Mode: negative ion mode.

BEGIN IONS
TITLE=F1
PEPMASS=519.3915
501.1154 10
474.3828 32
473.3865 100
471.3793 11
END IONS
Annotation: Ion formula C28H55O8-; adduct and structure open. This scan alone may not settle the call. (p = 0.91). Retention 9.9 min.
Annotated peaks: 473.3865 C27H53O6- (CH2O2 lost)

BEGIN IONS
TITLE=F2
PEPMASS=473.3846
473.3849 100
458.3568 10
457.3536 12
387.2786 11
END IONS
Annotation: Best ion formula, uncertain: C27H53O6-. This ion alone may not settle the call. Retention 9.7 min.

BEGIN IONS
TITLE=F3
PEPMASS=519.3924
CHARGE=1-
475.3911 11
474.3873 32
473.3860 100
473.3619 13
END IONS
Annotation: Ion formula C28H55O8-; adduct and structure open. This scan alone may not settle the call. (p = 0.95). Retention 9.8 min.
Annotated peaks: 473.3860 C27H53O6- (CH2O2 lost)

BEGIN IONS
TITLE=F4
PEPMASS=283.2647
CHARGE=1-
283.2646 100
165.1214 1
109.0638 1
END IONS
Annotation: Ion formula C18H35O2-; adduct and structure open. This scan alone may not settle the call. Retention 10.0 min.

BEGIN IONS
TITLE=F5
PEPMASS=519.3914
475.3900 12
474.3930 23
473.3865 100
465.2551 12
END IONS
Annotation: Best ion formula, uncertain: C28H55O8-. (p = 0.72). Retention 9.7 min.
Annotated peaks: 473.3865 C27H53O6- (CH2O2 lost)

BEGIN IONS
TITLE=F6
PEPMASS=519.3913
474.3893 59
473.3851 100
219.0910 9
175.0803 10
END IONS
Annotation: Ion formula C28H55O8-; adduct and structure open. This scan alone may not settle the call. (p = 0.95). Retention 9.7 min.
Annotated peaks: 473.3851 C27H53O6- (CH2O2 lost)

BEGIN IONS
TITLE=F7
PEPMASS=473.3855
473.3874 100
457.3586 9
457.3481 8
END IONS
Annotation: Best ion formula, uncertain: C27H53O6-. This ion alone may not settle the call. Retention 9.7 min.

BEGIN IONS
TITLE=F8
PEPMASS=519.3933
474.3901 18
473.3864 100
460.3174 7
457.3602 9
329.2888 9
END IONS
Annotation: Ion formula C28H55O8-; adduct and structure open. This scan alone may not settle the call. (p = 0.95). Retention 9.8 min.
Annotated peaks: 473.3864 C27H53O6- (CH2O2 lost)

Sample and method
Mass spectrometer: Bruker timsTOF
Run details: run type: blank
Data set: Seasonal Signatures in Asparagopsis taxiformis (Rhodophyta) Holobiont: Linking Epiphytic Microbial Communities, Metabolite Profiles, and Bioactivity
